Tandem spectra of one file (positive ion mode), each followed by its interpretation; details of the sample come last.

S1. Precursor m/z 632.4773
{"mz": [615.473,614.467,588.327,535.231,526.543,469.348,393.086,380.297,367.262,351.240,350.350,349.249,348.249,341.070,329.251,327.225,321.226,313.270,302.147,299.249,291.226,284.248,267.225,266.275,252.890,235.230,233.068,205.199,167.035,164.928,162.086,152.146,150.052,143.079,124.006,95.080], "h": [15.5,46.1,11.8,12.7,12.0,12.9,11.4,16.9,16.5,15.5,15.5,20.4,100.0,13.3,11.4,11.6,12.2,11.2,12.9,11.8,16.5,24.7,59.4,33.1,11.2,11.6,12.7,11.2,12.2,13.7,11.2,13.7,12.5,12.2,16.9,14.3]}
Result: Mass differences fit H2O to 614.467. No confident formula. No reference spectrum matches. Observed at 678 s.

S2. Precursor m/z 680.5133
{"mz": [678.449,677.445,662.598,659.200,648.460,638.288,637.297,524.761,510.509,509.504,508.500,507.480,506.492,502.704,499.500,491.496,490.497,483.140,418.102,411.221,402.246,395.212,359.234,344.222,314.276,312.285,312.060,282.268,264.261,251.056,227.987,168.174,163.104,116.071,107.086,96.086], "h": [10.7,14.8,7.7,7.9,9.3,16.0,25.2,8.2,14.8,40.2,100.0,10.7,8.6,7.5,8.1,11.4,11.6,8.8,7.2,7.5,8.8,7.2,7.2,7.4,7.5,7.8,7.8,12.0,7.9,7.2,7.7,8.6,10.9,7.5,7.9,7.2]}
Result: By mass alone: 168.174 C11H22N+. No confident formula. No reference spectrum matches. Observed at 680 s.

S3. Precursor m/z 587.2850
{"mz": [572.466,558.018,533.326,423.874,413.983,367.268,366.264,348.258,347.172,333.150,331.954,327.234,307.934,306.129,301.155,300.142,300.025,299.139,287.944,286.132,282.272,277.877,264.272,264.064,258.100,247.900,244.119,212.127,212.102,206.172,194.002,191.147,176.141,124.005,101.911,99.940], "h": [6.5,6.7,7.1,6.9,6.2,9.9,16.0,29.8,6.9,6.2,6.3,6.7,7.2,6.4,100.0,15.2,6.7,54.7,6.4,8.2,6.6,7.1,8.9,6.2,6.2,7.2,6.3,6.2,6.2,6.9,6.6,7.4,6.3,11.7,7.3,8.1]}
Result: Ion formula probably C33H39N4O6+. Likely class: Tetrapyrroles and derivatives. Estimated probability 0.83. Observed at 685 s.
Annotated peaks: 301.155: C17H21N2O3+; 299.139: C17H19N2O3+; 286.132: C19H16N3+; 264.064: C16H10NO3+; 212.127: C11H18NO3+; 212.102: C9H14N3O3+

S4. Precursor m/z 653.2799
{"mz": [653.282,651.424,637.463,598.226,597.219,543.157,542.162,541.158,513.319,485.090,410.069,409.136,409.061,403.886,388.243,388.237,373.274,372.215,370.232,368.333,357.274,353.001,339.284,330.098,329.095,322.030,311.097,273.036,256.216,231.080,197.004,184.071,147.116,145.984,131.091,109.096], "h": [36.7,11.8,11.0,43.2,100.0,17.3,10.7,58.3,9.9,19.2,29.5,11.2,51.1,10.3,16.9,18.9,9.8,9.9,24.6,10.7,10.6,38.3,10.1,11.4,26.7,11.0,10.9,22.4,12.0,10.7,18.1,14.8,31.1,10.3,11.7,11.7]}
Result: Mass differences fit C4H8 to 597.219. By mass alone: 147.116 C11H15+. No confident formula. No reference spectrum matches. Observed at 690 s.

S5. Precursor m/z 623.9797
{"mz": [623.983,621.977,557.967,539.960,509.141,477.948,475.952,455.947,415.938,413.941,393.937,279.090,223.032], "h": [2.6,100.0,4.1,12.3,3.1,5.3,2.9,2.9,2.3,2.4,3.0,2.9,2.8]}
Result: Likely inorganic or metal-containing ion. Estimated probability 0.80. Observed at 737 s.

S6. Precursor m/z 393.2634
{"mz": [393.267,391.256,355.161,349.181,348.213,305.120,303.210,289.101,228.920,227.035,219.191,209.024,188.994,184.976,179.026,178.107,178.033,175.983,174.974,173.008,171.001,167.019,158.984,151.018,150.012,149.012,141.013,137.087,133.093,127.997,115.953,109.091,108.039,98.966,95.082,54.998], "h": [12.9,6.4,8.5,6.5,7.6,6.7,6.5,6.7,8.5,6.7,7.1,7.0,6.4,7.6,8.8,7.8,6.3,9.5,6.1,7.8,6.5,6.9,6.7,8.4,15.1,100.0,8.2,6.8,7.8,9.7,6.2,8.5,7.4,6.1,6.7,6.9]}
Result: By mass alone: 173.008 C6H5O6+. No confident formula. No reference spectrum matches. Observed at 737 s.

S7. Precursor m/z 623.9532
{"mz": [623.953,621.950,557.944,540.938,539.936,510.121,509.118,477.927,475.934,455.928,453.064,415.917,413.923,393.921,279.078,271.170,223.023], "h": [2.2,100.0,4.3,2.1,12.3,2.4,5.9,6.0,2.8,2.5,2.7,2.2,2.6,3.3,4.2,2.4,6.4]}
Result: Likely inorganic or metal-containing ion. Estimated probability 0.65. Observed at 740 s.

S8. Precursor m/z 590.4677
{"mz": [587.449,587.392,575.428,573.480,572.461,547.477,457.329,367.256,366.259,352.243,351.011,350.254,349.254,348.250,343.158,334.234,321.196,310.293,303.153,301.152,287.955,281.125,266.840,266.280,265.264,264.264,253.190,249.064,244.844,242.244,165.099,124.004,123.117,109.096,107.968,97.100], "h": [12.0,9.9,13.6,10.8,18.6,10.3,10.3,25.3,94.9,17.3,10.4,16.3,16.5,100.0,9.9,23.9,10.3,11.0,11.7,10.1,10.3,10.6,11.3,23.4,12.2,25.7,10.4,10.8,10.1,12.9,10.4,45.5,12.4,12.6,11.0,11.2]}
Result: By mass alone: 123.117 C9H15+, 97.100 C7H13+. No confident formula. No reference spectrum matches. Observed at 752 s.

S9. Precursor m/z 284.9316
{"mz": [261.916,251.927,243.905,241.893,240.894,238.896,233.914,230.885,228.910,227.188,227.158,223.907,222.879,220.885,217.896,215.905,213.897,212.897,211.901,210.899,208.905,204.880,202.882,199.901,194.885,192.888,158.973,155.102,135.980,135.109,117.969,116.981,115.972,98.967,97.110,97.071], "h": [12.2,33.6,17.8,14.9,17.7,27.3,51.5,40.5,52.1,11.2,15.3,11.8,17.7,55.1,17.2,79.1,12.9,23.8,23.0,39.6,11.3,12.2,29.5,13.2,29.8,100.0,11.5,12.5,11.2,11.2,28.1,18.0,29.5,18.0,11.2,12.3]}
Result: Likely inorganic or metal-containing ion. Estimated probability 0.65. Observed at 823 s.

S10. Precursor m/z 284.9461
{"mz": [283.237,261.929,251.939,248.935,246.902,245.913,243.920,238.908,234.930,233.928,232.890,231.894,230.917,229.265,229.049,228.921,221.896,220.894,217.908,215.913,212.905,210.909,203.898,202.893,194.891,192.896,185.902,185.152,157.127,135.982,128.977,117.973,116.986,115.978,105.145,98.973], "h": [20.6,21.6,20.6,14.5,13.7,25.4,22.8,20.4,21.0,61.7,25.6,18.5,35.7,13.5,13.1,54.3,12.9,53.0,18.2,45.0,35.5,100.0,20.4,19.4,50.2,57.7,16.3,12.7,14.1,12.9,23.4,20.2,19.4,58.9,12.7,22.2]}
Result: Likely inorganic or metal-containing ion. Estimated probability 0.65. Observed at 867 s.

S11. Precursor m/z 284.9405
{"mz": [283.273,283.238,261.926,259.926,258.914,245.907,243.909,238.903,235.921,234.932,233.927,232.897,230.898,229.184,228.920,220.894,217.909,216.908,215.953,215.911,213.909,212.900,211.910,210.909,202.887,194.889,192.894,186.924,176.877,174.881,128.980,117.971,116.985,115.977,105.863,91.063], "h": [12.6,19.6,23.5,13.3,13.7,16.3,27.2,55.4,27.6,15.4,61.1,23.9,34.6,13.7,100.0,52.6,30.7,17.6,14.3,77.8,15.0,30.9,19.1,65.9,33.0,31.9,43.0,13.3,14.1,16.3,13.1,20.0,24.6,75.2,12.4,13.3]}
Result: Likely inorganic or metal-containing ion. Estimated probability 0.65. Observed at 892 s.

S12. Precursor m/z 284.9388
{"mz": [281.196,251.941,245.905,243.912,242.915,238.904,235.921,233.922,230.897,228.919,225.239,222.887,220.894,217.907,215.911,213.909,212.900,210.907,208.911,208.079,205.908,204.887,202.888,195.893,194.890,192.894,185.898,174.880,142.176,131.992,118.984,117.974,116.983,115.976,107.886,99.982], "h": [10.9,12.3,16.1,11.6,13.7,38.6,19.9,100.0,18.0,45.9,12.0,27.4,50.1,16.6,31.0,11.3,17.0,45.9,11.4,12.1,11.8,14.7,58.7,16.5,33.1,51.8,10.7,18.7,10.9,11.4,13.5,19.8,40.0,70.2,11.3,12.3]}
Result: Likely inorganic or metal-containing ion. Estimated probability 0.65. Observed at 914 s.

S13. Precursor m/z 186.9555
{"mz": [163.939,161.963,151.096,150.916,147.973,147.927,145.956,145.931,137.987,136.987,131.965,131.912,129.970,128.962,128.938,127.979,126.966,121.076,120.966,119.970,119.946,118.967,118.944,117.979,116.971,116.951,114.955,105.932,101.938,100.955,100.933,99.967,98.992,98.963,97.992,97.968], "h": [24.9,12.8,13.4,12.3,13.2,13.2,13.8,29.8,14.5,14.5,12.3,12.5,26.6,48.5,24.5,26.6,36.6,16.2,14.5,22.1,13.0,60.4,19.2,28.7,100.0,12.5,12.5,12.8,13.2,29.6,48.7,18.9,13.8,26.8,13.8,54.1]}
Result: Likely inorganic or metal-containing ion. Estimated probability 0.65. Observed at 994 s.

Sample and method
Organism or sample type: Homo sapiens
Instrument: maXis
Preparation in this study: C18 reversed-phase LC-MS/MS, positive polarity, maXis instrument.
Sample metadata: method: C18 LC-MS/MS, positive mode, maXis; clinical group: inflammatory bowel disease; material: stool
Data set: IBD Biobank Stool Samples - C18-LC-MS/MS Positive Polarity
